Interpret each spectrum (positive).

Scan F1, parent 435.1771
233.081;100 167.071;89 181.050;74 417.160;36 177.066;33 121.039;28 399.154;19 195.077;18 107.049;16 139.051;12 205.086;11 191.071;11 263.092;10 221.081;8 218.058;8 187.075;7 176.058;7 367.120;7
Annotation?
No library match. Tentative formulas, best first: C21H27N2O8+ (83% of fragment height). Small ions: 167.071 C9H11O3+, 139.051 C6H7N2O2+, 121.039 C6H5N2O+, 107.049 C7H7O+. Eluted at 163 s.

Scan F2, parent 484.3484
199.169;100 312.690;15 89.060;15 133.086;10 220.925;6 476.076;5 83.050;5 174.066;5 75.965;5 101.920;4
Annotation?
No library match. Tentative formulas, best first: C23H50NO9+ (50% of fragment height). If right, neutral C23H46O9, [M+NH4]+. Assuming C23H50NO9+: fragment formulas: 199.169 C12H23O2+, 133.086 C6H13O3+, 89.060 C4H9O2+, 83.050 C5H7O+. Eluted at 287 s.

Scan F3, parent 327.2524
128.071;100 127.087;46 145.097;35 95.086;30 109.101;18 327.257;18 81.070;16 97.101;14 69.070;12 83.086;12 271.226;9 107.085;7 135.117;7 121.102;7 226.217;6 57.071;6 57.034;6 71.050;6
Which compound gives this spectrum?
Ion formula probably C19H35O4+. A better scan would help confirm this. Much of the strong signal is not assigned to this ion. Eluted at 294 s.

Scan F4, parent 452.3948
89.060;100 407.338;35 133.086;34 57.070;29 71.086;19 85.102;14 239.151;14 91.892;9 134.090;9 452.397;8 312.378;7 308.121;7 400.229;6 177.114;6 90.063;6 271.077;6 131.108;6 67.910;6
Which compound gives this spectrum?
[M+NH4]+ of C24H50O6; a weak lead is CCCCCCCCCCCCCCOCCOCCOCCOCCOCCO or something close to it. Likely class: Organooxygen compounds. Confidence 0.68. Eluted at 308 s.
Peak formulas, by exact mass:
452.397 = C24H54NO6+ (precursor)
407.338 = C22H47O6+ (loss of C2H7N)
85.102 = C6H13+
71.086 = C5H11+
57.070 = C4H9+
Chance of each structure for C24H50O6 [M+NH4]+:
CCCCCCCCCCCCCCOCCOCCOCCOCCOCCO (68%)
not listed (32%)

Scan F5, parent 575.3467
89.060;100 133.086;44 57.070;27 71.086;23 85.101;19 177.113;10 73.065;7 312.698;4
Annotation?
[M+H]+ of C26H54O11S; probably CCCCCCCCCCCCOCCOCCOCCOCCOCCOCCOCCOS(=O)(=O)O or a near isomer. Confidence 0.71. Eluted at 315 s.
Peak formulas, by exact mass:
177.113 = C8H17O4+
133.086 = C6H13O3+
89.060 = C4H9O2+
85.101 = C6H13+
73.065 = C4H9O+
71.086 = C5H11+
57.070 = C4H9+
Chance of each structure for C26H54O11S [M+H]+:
CCCCCCCCCCCCOCCOCCOCCOCCOCCOCCOCCOS(=O)(=O)O (71%)
not listed (29%)

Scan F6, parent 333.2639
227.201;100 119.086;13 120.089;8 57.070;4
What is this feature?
[M+H]+ of C18H36O5; a weak lead is 2-[2-(2-hydroxyethoxy)ethoxy]ethyl dodecanoate, CCCCCCCCCCCC(=O)OCCOCCOCCO or something close to it. Likely class: Fatty Acyls. Confidence 0.67. Eluted at 340 s.
Peak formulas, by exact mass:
227.201 = C14H27O2+ (loss of C4H10O3)
119.086 = C9H11+
57.070 = C4H9+
Chance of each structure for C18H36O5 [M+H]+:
2-[2-(2-hydroxyethoxy)ethoxy]ethyl dodecanoate, CCCCCCCCCCCC(=O)OCCOCCOCCO (67%)
not listed (33%)

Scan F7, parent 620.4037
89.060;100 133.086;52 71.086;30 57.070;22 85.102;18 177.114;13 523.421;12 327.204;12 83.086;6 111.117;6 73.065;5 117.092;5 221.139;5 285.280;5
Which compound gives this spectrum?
[M+NH4]+ of C28H58O11S; a weak lead is CCCCCCCCCCCCCCOCCOCCOCCOCCOCCOCCOCCOS(=O)(=O)O or something close to it. Likely class: Organic sulfuric acids and derivatives. Confidence 0.69. Eluted at 356 s.
Peak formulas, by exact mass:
523.421 = C28H59O8+ (loss of H3NO3S)
327.204 = C17H29NO5+•
285.280 = C18H37O2+
221.139 = C10H21O5+
133.086 = C6H13O3+
117.092 = C6H13O2+
111.117 = C8H15+
89.060 = C4H9O2+
85.102 = C6H13+
83.086 = C6H11+
73.065 = C4H9O+
71.086 = C5H11+
57.070 = C4H9+
Chance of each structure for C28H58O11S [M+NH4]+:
CCCCCCCCCCCCCCOCCOCCOCCOCCOCCOCCOCCOS(=O)(=O)O (69%)
not listed (31%)

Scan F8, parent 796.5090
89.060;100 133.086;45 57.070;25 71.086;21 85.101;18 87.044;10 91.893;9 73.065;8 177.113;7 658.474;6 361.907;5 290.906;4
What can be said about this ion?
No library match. Formula: undetermined. Small ions: 133.086 C6H13O3+, 89.060 C4H9O2+, 87.044 C4H7O2+, 85.101 C6H13+, 73.065 C4H9O+, 71.086 C5H11+. Often a marker: 133.086 (polyethylene glycol unit), 89.060 (polyethylene glycol unit); isomers are possible. Eluted at 359 s.

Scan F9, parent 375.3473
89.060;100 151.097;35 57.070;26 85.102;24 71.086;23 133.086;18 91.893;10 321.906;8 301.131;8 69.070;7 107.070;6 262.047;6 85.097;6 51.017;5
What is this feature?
[M+H]+ of C22H46O4; a weak lead is 1-[2-[2-(2-butoxyethoxy)ethoxy]ethoxy]dodecane, CCCCCCCCCCCCOCCOCCOCCOCCCC or something close to it. Likely class: Organooxygen compounds. Confidence 0.59. Eluted at 394 s.
Peak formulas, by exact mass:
151.097 = C6H15O4+
107.070 = C4H11O3+
85.102 = C6H13+
71.086 = C5H11+
69.070 = C5H9+
57.070 = C4H9+
Chance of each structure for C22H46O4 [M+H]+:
1-[2-[2-(2-butoxyethoxy)ethoxy]ethoxy]dodecane, CCCCCCCCCCCCOCCOCCOCCOCCCC (59%)
2-[2-(2-hexadecoxyethoxy)ethoxy]ethanol, CCCCCCCCCCCCCCCCOCCOCCOCCO (9%)
not listed (32%)

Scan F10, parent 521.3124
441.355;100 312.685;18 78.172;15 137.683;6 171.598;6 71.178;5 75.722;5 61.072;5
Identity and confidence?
[M+Na]+ of C24H50O8S; a weak lead is CCCCCCCCCCCCCCCCOCCOCCOCCOCCOS(=O)(=O)O or something close to it. This ion alone may not settle the call. Confidence 0.61. Eluted at 397 s.
Peak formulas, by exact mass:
441.355 = C24H50NaO5+ (loss of SO3)

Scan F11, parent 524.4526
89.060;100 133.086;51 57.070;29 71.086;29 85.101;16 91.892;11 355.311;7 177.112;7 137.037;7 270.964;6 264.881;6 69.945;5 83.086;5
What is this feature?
[M+NH4]+ of C28H58O7; a weak lead is CCCCCCCCCCCCCCCCOCCOCCOCCOCCOCCOCCO or something close to it. Likely class: Organooxygen compounds. Confidence 0.64. Eluted at 401 s.
Peak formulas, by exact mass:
85.101 = C6H13+
83.086 = C6H11+
71.086 = C5H11+
57.070 = C4H9+
Chance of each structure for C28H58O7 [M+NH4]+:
CCCCCCCCCCCCCCCCOCCOCCOCCOCCOCCOCCO (64%)
not listed (36%)

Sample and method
Organism or sample type: Homo sapiens
Mass spectrometer: Q Exactive
Material: skin swab
Title: Pharm vs Control Skin study
